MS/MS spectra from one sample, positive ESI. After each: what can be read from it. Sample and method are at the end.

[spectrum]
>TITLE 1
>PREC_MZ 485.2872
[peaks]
57.0344, int 6 = C3H5O+
57.0708, int 29 = C4H9+
67.0551, int 5 = C5H7+
69.0707, int 5 = C5H9+
71.0863, int 25 = C5H11+
81.0706, int 11 = C6H9+
83.0863, int 7 = C6H11+
85.1019, int 15 = C6H13+
95.0860, int 13 = C7H11+
97.1018, int 5 = C7H13+
98.9847, int 18 = H4O4P+
109.1016, int 9 = C8H13+
155.0104, int 13 = C3H8O5P+
173.0209, int 4
313.2736, int 100 = C19H37O3+
449.2668, int 13 = C22H42O7P+
ID: A weak lead: LPG 16:0, C22H45O9P, [M+H]+. CE 27.5.

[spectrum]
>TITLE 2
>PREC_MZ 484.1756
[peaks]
290.0811, int 10 = C18H12NO3+
304.0599, int 9 = C18H10NO4+
318.0762, int 12 = C19H12NO4+
319.0840, int 45 = C19H13NO4+•
334.1073, int 100 = C20H16NO4+
484.1767, int 26 = C29H26NO6+ precursor
ID: Likely formula C29H25NO6 ([M+H]+, ion C29H26NO6+). Likely class: Benzophenanthridine alkaloids. CE 27.5.

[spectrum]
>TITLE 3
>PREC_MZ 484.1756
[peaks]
290.0811, int 10 = C18H12NO3+
304.0599, int 9 = C18H10NO4+
318.0762, int 12 = C19H12NO4+
319.0840, int 45 = C19H13NO4+•
334.1073, int 100 = C20H16NO4+
484.1767, int 26 = C29H26NO6+ precursor
ID: Likely formula C29H25NO6 ([M+H]+, ion C29H26NO6+). Likely class: Benzophenanthridine alkaloids. CE 27.5.

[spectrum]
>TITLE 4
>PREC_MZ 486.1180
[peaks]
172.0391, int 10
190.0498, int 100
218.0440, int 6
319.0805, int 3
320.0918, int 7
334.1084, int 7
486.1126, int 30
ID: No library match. Formula candidates: C27H20NO8+, score 0.76; C19H24N3O10S+, score 0.22. Assuming C27H20NO8+: fragments: 334.1084 C20H16NO4+, 320.0918 C19H14NO4+, 218.0440 C11H8NO4+, 190.0498 C10H8NO3+, 172.0391 C10H6NO2+. CE 27.5.

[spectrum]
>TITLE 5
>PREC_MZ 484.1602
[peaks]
307.0838, int 21 = C18H13NO4+•
322.1074, int 100 = C19H16NO4+
484.1600, int 18 = C25H26NO9+ precursor
ID: The ion is C25H26NO9+. CE 27.5.
Ranked candidates: COc1ccc2cc3[n+](cc2c1OC1OC(CO)C(O)C(O)C1O)CCc1cc2c(cc1-3)OCO2 as [M]+ (0.21); COc1c(OC2OC(CO)C(O)C(O)C2O)ccc2cc3[n+](cc12)CCc1cc2c(cc1-3)OCO2 as [M]+ (0.11); COc1c(OC2OC(CO)C(O)C(O)C2O)ccc2c3c(ncc12)-c1cc2c(cc1CC3)OCO2 as [M+H]+ (in silico) (0.03); other (0.65)

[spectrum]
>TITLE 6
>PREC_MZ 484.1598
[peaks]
307.0836, int 25 = C18H13NO4+•
322.1072, int 100 = C19H16NO4+
484.1610, int 19 = C25H26NO9+ precursor
ID: The ion is C25H26NO9+. CE 27.5.
Ranked candidates: COc1ccc2cc3[n+](cc2c1OC1OC(CO)C(O)C(O)C1O)CCc1cc2c(cc1-3)OCO2 as [M]+ (0.21); COc1c(OC2OC(CO)C(O)C(O)C2O)ccc2cc3[n+](cc12)CCc1cc2c(cc1-3)OCO2 as [M]+ (0.11); COc1c(OC2OC(CO)C(O)C(O)C2O)ccc2c3c(ncc12)-c1cc2c(cc1CC3)OCO2 as [M+H]+ (in silico) (0.03); other (0.65)

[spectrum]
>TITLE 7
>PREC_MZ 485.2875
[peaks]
57.0345, int 10 = C3H5O+
57.0708, int 36 = C4H9+
67.0551, int 6 = C5H7+
69.0706, int 8 = C5H9+
71.0864, int 30 = C5H11+
81.0706, int 13 = C6H9+
83.0862, int 8 = C6H11+
85.1018, int 20 = C6H13+
95.0861, int 19 = C7H11+
97.1016, int 5 = C7H13+
98.9849, int 6 = H4O4P+
109.1013, int 11 = C8H13+
313.2736, int 100 = C19H37O3+
ID: A weak lead: LPG 16:0, C22H45O9P, [M+H]+. CE 27.5.

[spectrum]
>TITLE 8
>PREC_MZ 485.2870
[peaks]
57.0343, int 6 = C3H5O+
57.0708, int 34 = C4H9+
67.0551, int 5 = C5H7+
69.0706, int 5 = C5H9+
71.0863, int 25 = C5H11+
81.0707, int 9 = C6H9+
83.0861, int 7 = C6H11+
85.1018, int 16 = C6H13+
95.0860, int 14 = C7H11+
97.1016, int 4
98.9847, int 19 = H4O4P+
109.1016, int 8 = C8H13+
155.0103, int 13 = C3H8O5P+
173.0212, int 4
313.2734, int 100 = C19H37O3+
393.2388, int 3
449.2659, int 12 = C22H42O7P+
ID: A weak lead: LPG 16:0, C22H45O9P, [M+H]+. CE 27.5.

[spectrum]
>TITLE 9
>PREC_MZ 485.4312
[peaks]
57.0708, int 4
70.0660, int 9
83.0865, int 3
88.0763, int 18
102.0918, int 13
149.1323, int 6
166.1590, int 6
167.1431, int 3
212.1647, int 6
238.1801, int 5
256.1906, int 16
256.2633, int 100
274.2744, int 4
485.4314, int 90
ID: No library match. Formula candidates: C28H57N2O4+, score 0.73. Assuming C28H57N2O4+: fragments: 274.2744 C16H36NO2+, 256.2633 C16H34NO+, 256.1906 C14H26NO3+, 238.1801 C14H24NO2+, 212.1647 C12H22NO2+, 166.1590 C11H20N+, 149.1323 C11H17+, 102.0918 C5H12NO+, 88.0763 C4H10NO+, 70.0660 C4H8N+. CE 27.5.

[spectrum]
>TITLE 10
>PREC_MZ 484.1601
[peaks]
307.0836, int 41 = C18H13NO4+•
322.1072, int 100 = C19H16NO4+
484.1612, int 26 = C25H26NO9+ precursor
ID: The ion is C25H26NO9+. CE 27.5.
Ranked candidates: COc1ccc2cc3[n+](cc2c1OC1OC(CO)C(O)C(O)C1O)CCc1cc2c(cc1-3)OCO2 as [M]+ (0.21); COc1c(OC2OC(CO)C(O)C(O)C2O)ccc2cc3[n+](cc12)CCc1cc2c(cc1-3)OCO2 as [M]+ (0.11); COc1c(OC2OC(CO)C(O)C(O)C2O)ccc2c3c(ncc12)-c1cc2c(cc1CC3)OCO2 as [M+H]+ (in silico) (0.03); other (0.65)

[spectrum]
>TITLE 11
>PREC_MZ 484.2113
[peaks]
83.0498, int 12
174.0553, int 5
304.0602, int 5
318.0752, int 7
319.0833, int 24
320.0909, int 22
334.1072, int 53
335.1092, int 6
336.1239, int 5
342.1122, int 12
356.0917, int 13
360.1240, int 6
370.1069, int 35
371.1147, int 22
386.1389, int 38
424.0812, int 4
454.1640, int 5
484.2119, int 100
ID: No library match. Formula candidates: C30H30NO5+, score 0.74. Assuming C30H30NO5+: assigned ions: 454.1640 C28H24NO5+, 386.1389 C24H20NO4+, 370.1069 C23H16NO4+, 360.1240 C22H18NO4+, 356.0917 C22H14NO4+, 342.1122 C22H16NO3+, 336.1239 C20H18NO4+, 334.1072 C20H16NO4+, 320.0909 C19H14NO4+, 318.0752 C19H12NO4+, 304.0602 C18H10NO4+, 174.0553 C10H8NO2+, 83.0498 C5H7O+. CE 27.5.

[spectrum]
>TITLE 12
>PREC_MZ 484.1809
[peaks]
69.0343, int 12 = C4H5O+
81.0343, int 6 = C5H5O+
85.0291, int 27 = C4H5O2+
97.0290, int 8 = C5H5O2+
99.0448, int 4 = C5H7O2+
109.0289, int 6 = C6H5O2+
113.0236, int 15 = C5H5O3+
123.0445, int 8 = C7H7O2+
127.0391, int 17 = C6H7O3+
145.0501, int 4 = C6H9O4+
175.0753, int 26 = C11H11O2+
192.1020, int 45 = C11H14NO2+
193.0862, int 24 = C11H13O3+
210.1125, int 84 = C11H16NO3+
484.1815, int 100 = C22H30NO11+ precursor
ID: Best ion formula, uncertain: C22H30NO11+. CE 27.5.

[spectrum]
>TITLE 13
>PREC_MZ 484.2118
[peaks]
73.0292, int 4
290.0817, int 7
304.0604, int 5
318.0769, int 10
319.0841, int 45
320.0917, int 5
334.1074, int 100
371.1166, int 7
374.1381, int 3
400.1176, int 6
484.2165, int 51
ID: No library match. Formula candidates: C30H30NO5+, score 0.81. If right, neutral C30H29NO5, [M+H]+. Assuming C30H30NO5+: fragments: 400.1176 C24H18NO5+, 334.1074 C20H16NO4+, 320.0917 C19H14NO4+, 318.0769 C19H12NO4+, 304.0604 C18H10NO4+, 290.0817 C18H12NO3+, 73.0292 C3H5O2+. CE 27.5.

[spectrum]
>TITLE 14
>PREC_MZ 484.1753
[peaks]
319.0831, int 4
320.0899, int 5
321.0946, int 2
334.1076, int 13 = C20H16NO4+
336.1203, int 3
425.1246, int 6 = C26H19NO5+•
426.1327, int 7 = C26H20NO5+
440.1494, int 31 = C27H22NO5+
452.1482, int 10 = C28H22NO5+
453.1196, int 5
454.1286, int 34 = C27H20NO6+
468.0762, int 1
468.1440, int 44 = C28H22NO6+
469.1523, int 35 = C28H23NO6+•
484.1737, int 100 = C29H26NO6+ precursor
ID: Likely formula C29H25NO6 ([M+H]+, ion C29H26NO6+). CE 27.5.
Ranked candidates for C29H26NO6 [M]+: COc1ccc2c(CC3COc4ccccc4O3)c3[n+](cc2c1OC)CCc1cc2c(cc1-3)OCO2 (0.13); COC(=O)c1ccc(Cc2c3[n+](cc4c(OC)c(OC)ccc24)CCc2cc4c(cc2-3)OCO4)cc1 (0.06); other (0.81)

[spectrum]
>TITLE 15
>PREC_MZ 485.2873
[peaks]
57.0344, int 6 = C3H5O+
57.0708, int 28 = C4H9+
67.0551, int 6 = C5H7+
69.0707, int 6 = C5H9+
71.0863, int 21 = C5H11+
81.0707, int 8 = C6H9+
83.0863, int 8 = C6H11+
85.1019, int 16 = C6H13+
95.0860, int 15 = C7H11+
97.1016, int 4
98.9847, int 20 = H4O4P+
99.0445, int 4 = C5H7O2+
109.1016, int 8 = C8H13+
155.0104, int 14 = C3H8O5P+
240.1588, int 6
313.2736, int 100 = C19H37O3+
393.2384, int 4
449.2662, int 12 = C22H42O7P+
ID: A weak lead: LPG 16:0, C22H45O9P, [M+H]+. CE 27.5.

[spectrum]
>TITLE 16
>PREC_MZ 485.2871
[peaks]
55.0551, int 4
57.0344, int 6 = C3H5O+
57.0708, int 30 = C4H9+
67.0552, int 4 = C5H7+
69.0706, int 5 = C5H9+
71.0863, int 24 = C5H11+
81.0706, int 7 = C6H9+
83.0863, int 8 = C6H11+
85.1018, int 17 = C6H13+
95.0860, int 12 = C7H11+
97.1017, int 3
98.9846, int 19 = H4O4P+
109.1016, int 8 = C8H13+
123.1170, int 3
155.0104, int 15 = C3H8O5P+
313.2736, int 100 = C19H37O3+
449.2655, int 13 = C22H42O7P+
ID: A weak lead: LPG 16:0, C22H45O9P, [M+H]+. CE 27.5.

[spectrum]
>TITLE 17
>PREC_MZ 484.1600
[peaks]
307.0837, int 28 = C18H13NO4+•
322.1071, int 100 = C19H16NO4+
484.1604, int 19 = C25H26NO9+ precursor
ID: The ion is C25H26NO9+. CE 27.5.
Ranked candidates: COc1ccc2cc3[n+](cc2c1OC1OC(CO)C(O)C(O)C1O)CCc1cc2c(cc1-3)OCO2 as [M]+ (0.21); COc1c(OC2OC(CO)C(O)C(O)C2O)ccc2cc3[n+](cc12)CCc1cc2c(cc1-3)OCO2 as [M]+ (0.11); COc1c(OC2OC(CO)C(O)C(O)C2O)ccc2c3c(ncc12)-c1cc2c(cc1CC3)OCO2 as [M+H]+ (in silico) (0.03); other (0.65)

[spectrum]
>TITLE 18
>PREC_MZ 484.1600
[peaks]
307.0839, int 21 = C18H13NO4+•
322.1072, int 100 = C19H16NO4+
484.1605, int 19 = C25H26NO9+ precursor
ID: The ion is C25H26NO9+. CE 27.5.
Ranked candidates: COc1ccc2cc3[n+](cc2c1OC1OC(CO)C(O)C(O)C1O)CCc1cc2c(cc1-3)OCO2 as [M]+ (0.21); COc1c(OC2OC(CO)C(O)C(O)C2O)ccc2cc3[n+](cc12)CCc1cc2c(cc1-3)OCO2 as [M]+ (0.11); COc1c(OC2OC(CO)C(O)C(O)C2O)ccc2c3c(ncc12)-c1cc2c(cc1CC3)OCO2 as [M+H]+ (in silico) (0.03); other (0.65)

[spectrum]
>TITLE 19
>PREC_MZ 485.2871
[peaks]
55.0551, int 3
57.0344, int 6 = C3H5O+
57.0708, int 29 = C4H9+
67.0552, int 5 = C5H7+
69.0707, int 5 = C5H9+
71.0863, int 26 = C5H11+
81.0707, int 7 = C6H9+
83.0862, int 8 = C6H11+
85.1019, int 14 = C6H13+
95.0860, int 16 = C7H11+
97.1017, int 5 = C7H13+
98.9846, int 18 = H4O4P+
109.1017, int 7 = C8H13+
155.0105, int 16 = C3H8O5P+
173.0207, int 3
313.2734, int 100 = C19H37O3+
449.2661, int 14 = C22H42O7P+
ID: A weak lead: LPG 16:0, C22H45O9P, [M+H]+. CE 27.5.

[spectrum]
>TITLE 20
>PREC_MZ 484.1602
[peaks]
307.0838, int 71 = C18H13NO4+•
322.1074, int 100 = C19H16NO4+
484.1608, int 40 = C25H26NO9+ precursor
ID: The ion is C25H26NO9+. CE 27.5.
Ranked candidates: COc1ccc2cc3[n+](cc2c1OC1OC(CO)C(O)C(O)C1O)CCc1cc2c(cc1-3)OCO2 as [M]+ (0.21); COc1c(OC2OC(CO)C(O)C(O)C2O)ccc2cc3[n+](cc12)CCc1cc2c(cc1-3)OCO2 as [M]+ (0.11); COc1c(OC2OC(CO)C(O)C(O)C2O)ccc2c3c(ncc12)-c1cc2c(cc1CC3)OCO2 as [M+H]+ (in silico) (0.03); other (0.65)

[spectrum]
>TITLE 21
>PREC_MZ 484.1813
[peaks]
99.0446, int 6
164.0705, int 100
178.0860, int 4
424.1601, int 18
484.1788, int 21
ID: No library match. Formula candidates: C22H30NO11+, score 0.90. If right, neutral C22H26O11, [M+NH4]+. Assuming C22H30NO11+: main product ions: 424.1601 C20H26NO9+, 164.0705 C9H10NO2+, 99.0446 C5H7O2+. Losses from the precursor: C2H4O2 to 424.1601. CE 27.5.

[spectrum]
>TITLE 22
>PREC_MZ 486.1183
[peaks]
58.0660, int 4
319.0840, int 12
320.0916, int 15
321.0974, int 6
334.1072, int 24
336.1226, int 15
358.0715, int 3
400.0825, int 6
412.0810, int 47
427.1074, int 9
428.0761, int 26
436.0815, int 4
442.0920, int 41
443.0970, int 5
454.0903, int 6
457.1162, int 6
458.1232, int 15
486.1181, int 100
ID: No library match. Formula candidates: C27H20NO8+, score 0.73; C19H24N3O10S+, score 0.19. Assuming C27H20NO8+: main product ions: 458.1232 C26H20NO7+, 442.0920 C25H16NO7+, 436.0815 C26H14NO6+, 428.0761 C24H14NO7+, 412.0810 C24H14NO6+, 400.0825 C23H14NO6+, 358.0715 C21H12NO5+, 334.1072 C20H16NO4+, 320.0916 C19H14NO4+, 58.0660 C3H8N+. Losses from the precursor: CO to 458.1232. CE 27.5.

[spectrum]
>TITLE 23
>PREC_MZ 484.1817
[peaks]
69.0344, int 4 = C4H5O+
81.0341, int 3
84.0452, int 5 = C4H6NO+
85.0292, int 8 = C4H5O2+
97.0288, int 4 = C5H5O2+
99.0446, int 19 = C5H7O2+
126.0551, int 6 = C6H8NO2+
137.0599, int 3
142.0653, int 5 = C10H8N+
160.0757, int 13 = C10H10NO+
164.0706, int 100 = C9H10NO2+
178.0865, int 4
189.0551, int 4 = C11H9O3+
206.0818, int 3
224.0917, int 13 = C11H14NO4+
322.1279, int 7 = C16H20NO6+
424.1599, int 15 = C20H26NO9+
484.1811, int 44 = C22H30NO11+ precursor
ID: Likely formula C22H29NO11 ([M+H]+, ion C22H30NO11+). CE 27.5.

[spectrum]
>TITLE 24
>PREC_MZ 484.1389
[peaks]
292.0967, int 5 = C18H14NO3+
320.0916, int 100 = C19H14NO4+
484.1387, int 6 = C28H22NO7+ precursor
ID: Best ion formula, uncertain: C28H22NO7+. CE 27.5.

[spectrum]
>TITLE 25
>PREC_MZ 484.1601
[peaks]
307.0837, int 45 = C18H13NO4+•
322.1072, int 100 = C19H16NO4+
484.1610, int 29 = C25H26NO9+ precursor
ID: The ion is C25H26NO9+. CE 27.5.
Ranked candidates: COc1ccc2cc3[n+](cc2c1OC1OC(CO)C(O)C(O)C1O)CCc1cc2c(cc1-3)OCO2 as [M]+ (0.21); COc1c(OC2OC(CO)C(O)C(O)C2O)ccc2cc3[n+](cc12)CCc1cc2c(cc1-3)OCO2 as [M]+ (0.11); COc1c(OC2OC(CO)C(O)C(O)C2O)ccc2c3c(ncc12)-c1cc2c(cc1CC3)OCO2 as [M+H]+ (in silico) (0.03); other (0.65)

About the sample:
Source given for the study: Coptis chinensis
MS platform: Q Exactive
Study: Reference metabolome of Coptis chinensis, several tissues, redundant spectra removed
